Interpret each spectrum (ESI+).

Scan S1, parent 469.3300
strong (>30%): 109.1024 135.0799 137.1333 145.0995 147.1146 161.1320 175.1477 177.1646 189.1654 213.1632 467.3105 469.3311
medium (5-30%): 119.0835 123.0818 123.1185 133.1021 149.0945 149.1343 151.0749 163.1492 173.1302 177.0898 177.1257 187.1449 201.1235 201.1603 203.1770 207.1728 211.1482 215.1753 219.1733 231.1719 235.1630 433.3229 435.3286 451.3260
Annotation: Composition C30H45O4+; not identified further. Observed at 400 s.

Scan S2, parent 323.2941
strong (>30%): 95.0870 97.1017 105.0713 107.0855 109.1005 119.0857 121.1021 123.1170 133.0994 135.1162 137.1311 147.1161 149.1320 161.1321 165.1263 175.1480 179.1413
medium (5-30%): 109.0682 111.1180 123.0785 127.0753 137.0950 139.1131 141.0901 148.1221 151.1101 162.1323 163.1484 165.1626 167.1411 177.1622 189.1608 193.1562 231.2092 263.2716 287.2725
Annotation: Likely formula C21H38O2 ([M+H]+, ion C21H39O2+). Estimated probability 0.80. Observed at 402 s.
Assigned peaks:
287.2725 = C21H35+
175.1480 = C13H19+
165.1626 = C12H21+
165.1263 = C11H17O+
163.1484 = C12H19+
161.1321 = C12H17+
149.1320 = C11H17+
147.1161 = C11H15+
141.0901 = C8H13O2+
137.0950 = C9H13O+
127.0753 = C7H11O2+
123.1170 = C9H15+
119.0857 = C9H11+
109.1005 = C8H13+
107.0855 = C8H11+
97.1017 = C7H13+

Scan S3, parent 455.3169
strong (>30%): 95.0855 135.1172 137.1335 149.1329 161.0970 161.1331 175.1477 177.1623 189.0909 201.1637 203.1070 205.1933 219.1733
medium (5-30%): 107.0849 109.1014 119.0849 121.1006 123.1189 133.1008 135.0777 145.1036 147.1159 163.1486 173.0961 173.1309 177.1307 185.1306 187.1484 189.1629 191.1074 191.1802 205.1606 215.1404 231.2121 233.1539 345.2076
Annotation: Best ion formula, uncertain: C29H43O4+. A better scan would help confirm this. Estimated probability 0.78. Observed at 403 s.
Assigned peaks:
233.1539 = C15H21O2+
219.1733 = C15H23O+
203.1070 = C13H15O2+
201.1637 = C15H21+
191.1802 = C14H23+
191.1074 = C12H15O2+
189.1629 = C14H21+
189.0909 = C12H13O2+
187.1484 = C14H19+
175.1477 = C13H19+
173.0961 = C12H13O+
163.1486 = C12H19+
161.1331 = C12H17+
149.1329 = C11H17+
147.1159 = C11H15+
119.0849 = C9H11+
109.1014 = C8H13+
107.0849 = C8H11+
95.0855 = C7H11+

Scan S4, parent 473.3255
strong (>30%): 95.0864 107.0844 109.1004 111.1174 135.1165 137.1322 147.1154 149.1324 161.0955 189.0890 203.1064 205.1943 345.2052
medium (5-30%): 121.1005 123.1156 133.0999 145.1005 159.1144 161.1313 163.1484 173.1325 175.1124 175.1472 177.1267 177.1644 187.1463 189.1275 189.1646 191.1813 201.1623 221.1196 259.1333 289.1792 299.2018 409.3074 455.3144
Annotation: Best ion formula, uncertain: C29H45O5+. Estimated probability 0.65. Observed at 403 s.
Assigned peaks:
455.3144 = C29H43O4+
345.2052 = C21H29O4+
299.2018 = C20H27O2+
289.1792 = C18H25O3+
259.1333 = C16H19O3+
205.1943 = C15H25+
203.1064 = C13H15O2+
189.1646 = C14H21+
189.1275 = C13H17O+
177.1644 = C13H21+
177.1267 = C12H17O+
175.1472 = C13H19+
175.1124 = C12H15O+
173.1325 = C13H17+
163.1484 = C12H19+
161.0955 = C11H13O+
149.1324 = C11H17+
137.1322 = C10H17+
111.1174 = C8H15+
109.1004 = C8H13+
95.0864 = C7H11+

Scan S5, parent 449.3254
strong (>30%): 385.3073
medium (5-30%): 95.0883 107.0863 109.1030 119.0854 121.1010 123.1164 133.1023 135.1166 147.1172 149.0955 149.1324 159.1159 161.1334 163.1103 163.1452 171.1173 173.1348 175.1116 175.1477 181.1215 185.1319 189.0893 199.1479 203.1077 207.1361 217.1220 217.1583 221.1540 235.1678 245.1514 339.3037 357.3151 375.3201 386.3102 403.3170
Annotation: Best ion formula, uncertain: C27H45O5+. A better scan would help confirm this. Observed at 406 s.

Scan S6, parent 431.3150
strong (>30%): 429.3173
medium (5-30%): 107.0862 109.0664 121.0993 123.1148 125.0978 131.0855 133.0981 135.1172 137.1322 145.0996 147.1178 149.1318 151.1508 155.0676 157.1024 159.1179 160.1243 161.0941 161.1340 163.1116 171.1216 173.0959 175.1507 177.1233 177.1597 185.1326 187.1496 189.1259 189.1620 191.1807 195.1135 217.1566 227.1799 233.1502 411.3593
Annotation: Best ion formula, uncertain: C27H43O4+. Observed at 406 s.

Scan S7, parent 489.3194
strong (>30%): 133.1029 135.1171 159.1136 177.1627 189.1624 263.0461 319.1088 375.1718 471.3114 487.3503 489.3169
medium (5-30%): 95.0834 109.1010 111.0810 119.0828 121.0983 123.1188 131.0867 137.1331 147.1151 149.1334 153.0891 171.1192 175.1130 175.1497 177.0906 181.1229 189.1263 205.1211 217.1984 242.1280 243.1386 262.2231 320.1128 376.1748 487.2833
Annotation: Fragments with one fitting formula: 137.1331 C10H17+, 111.0810 C7H11O+, 109.1010 C8H13+. No formula scored well. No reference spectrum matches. Observed at 407 s.

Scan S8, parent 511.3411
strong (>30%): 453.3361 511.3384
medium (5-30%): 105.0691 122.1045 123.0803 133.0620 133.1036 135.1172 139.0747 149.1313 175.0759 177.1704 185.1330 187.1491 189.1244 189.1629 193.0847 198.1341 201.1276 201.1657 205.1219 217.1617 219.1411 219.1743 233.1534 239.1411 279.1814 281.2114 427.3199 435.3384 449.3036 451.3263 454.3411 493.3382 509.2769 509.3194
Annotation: Best ion formula, uncertain: C32H47O5+. A better scan would help confirm this. Estimated probability 0.82. Observed at 408 s.
Assigned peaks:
511.3384 = C32H47O5+ (precursor)
453.3361 = C30H45O3+
449.3036 = C30H41O3+
427.3199 = C28H43O3+
281.2114 = C17H29O3+
233.1534 = C15H21O2+
219.1743 = C15H23O+
205.1219 = C13H17O2+
201.1276 = C14H17O+
189.1629 = C14H21+
185.1330 = C14H17+
175.0759 = C11H11O2+
139.0747 = C8H11O2+
123.0803 = C8H11O+
105.0691 = C8H9+

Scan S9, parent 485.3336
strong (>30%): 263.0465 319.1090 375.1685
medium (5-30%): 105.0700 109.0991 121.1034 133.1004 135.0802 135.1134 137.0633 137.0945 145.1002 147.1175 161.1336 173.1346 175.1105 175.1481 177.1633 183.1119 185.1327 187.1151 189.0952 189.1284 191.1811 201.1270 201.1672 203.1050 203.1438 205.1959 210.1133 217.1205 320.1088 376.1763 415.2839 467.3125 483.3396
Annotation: Fragments with one fitting formula: 147.1175 C11H15+, 105.0700 C8H9+. No formula scored well. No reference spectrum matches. Observed at 408 s.

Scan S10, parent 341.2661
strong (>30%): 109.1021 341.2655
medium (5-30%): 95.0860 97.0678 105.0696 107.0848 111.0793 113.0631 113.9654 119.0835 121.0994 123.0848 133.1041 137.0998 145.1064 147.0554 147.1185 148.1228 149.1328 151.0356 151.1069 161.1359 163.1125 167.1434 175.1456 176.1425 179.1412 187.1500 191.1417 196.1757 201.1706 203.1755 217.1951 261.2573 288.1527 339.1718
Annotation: Fragments with one fitting formula: 107.0848 C8H11+, 105.0696 C8H9+, 95.0860 C7H11+. No formula scored well. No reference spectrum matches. Observed at 409 s.

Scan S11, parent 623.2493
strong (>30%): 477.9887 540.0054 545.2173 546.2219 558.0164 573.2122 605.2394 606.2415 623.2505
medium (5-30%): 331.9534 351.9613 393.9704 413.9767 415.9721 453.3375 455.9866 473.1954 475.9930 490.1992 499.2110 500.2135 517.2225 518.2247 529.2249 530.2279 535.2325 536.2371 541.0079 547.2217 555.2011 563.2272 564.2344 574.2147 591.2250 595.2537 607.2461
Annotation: Likely formula C35H34N4O7 ([M+H]+, ion C35H35N4O7+). Class: Tetrapyrroles and derivatives. Estimated probability 0.79. Observed at 410 s.
Assigned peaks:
623.2505 = C35H35N4O7+ (precursor)
605.2394 = C35H33N4O6+
595.2537 = C34H35N4O6+
591.2250 = C34H31N4O6+
573.2122 = C34H29N4O5+
564.2344 = C33H32N4O5+•
563.2272 = C33H31N4O5+
555.2011 = C34H27N4O4+
545.2173 = C33H29N4O4+
535.2325 = C32H31N4O4+
529.2249 = C33H29N4O3+

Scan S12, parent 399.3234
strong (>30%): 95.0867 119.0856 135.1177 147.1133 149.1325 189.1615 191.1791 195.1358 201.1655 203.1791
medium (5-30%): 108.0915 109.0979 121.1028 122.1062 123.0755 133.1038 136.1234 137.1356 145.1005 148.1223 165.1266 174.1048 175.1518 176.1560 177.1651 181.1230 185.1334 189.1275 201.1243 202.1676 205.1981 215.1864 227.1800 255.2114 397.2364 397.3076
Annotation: Best ion formula, uncertain: C27H43O2+. A better scan would help confirm this. Observed at 410 s.

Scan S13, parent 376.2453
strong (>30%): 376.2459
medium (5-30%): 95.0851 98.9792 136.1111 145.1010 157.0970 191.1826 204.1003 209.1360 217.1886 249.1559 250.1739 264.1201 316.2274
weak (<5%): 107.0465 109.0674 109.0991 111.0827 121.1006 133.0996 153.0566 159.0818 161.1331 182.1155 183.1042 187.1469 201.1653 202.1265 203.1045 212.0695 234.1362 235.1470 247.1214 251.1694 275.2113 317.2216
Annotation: Best ion formula, uncertain: C20H35NNaO4+. A better scan would help confirm this. Estimated probability 0.79. Observed at 413 s.
Assigned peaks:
376.2459 = C20H35NNaO4+ (precursor)
316.2274 = C20H30NO2+
264.1201 = C12H19NNaO4+
235.1470 = C18H19+
204.1003 = C10H15NNaO2+
203.1045 = C11H16NaO2+
183.1042 = C13H13N+•
182.1155 = C8H17NNaO2+
161.1331 = C12H17+
136.1111 = C9H14N+
107.0465 = C5H8NaO+
95.0851 = C7H11+

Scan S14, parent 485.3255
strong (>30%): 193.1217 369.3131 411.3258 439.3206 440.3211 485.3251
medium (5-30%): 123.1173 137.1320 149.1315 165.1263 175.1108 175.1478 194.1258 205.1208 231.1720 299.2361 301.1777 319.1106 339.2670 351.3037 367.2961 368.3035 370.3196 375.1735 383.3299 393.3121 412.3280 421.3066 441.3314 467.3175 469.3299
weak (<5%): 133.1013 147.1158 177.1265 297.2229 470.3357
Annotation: Likely formula C30H44O5 ([M+H]+, ion C30H45O5+). Estimated probability 0.89. Observed at 413 s.
Assigned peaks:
485.3251 = C30H45O5+ (precursor)
467.3175 = C30H43O4+
439.3206 = C29H43O3+
411.3258 = C28H43O2+
383.3299 = C27H43O+
369.3131 = C26H41O+
351.3037 = C26H39+
339.2670 = C24H35O+
299.2361 = C21H31O+
193.1217 = C12H17O2+
177.1265 = C12H17O+
175.1478 = C13H19+
175.1108 = C12H15O+
165.1263 = C11H17O+
149.1315 = C11H17+
147.1158 = C11H15+
137.1320 = C10H17+
123.1173 = C9H15+
Possible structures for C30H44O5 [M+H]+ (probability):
CC1(C(=O)O)CCC2(C)CCC3(C)C(=CC(=O)C4C5(C)CCCC(C)(C(=O)O)C5CCC43C)C2C1, p=10%
C=C(C)C1CCC2(C(=O)O)CCC3(C)C(CCC4C5(C)CC(=O)OC(=O)C(C)(C)C5CCC43C)C12, p=6%
none of these, p=84%

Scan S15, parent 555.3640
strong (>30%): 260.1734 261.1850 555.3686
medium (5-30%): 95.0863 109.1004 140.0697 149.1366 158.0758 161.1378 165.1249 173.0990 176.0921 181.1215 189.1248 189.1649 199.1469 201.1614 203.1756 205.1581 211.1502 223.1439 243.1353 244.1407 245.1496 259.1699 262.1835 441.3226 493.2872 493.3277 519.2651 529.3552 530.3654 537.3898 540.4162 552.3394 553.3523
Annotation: Best ion formula, uncertain: C32H52NaO6+. Estimated probability 0.57. Observed at 414 s.
Assigned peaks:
555.3686 = C32H52NaO6+ (precursor)
493.3277 = C30H46NaO4+
441.3226 = C25H45O6+
261.1850 = C17H25O2+
259.1699 = C17H23O2+
243.1353 = C14H20NaO2+
205.1581 = C14H21O+
189.1248 = C11H18NaO+
181.1215 = C11H17O2+
165.1249 = C9H18NaO+
109.1004 = C8H13+
95.0863 = C7H11+

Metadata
Sample origin: Atta texana
MS platform: maXis
Study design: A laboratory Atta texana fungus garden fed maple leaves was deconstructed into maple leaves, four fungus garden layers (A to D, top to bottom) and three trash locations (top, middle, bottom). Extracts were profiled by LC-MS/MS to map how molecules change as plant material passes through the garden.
Setting: fungus garden layer D
Extract: dichloromethane-methanol (2:1)
Method: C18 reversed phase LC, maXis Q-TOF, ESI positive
Material: fungus garden
Title: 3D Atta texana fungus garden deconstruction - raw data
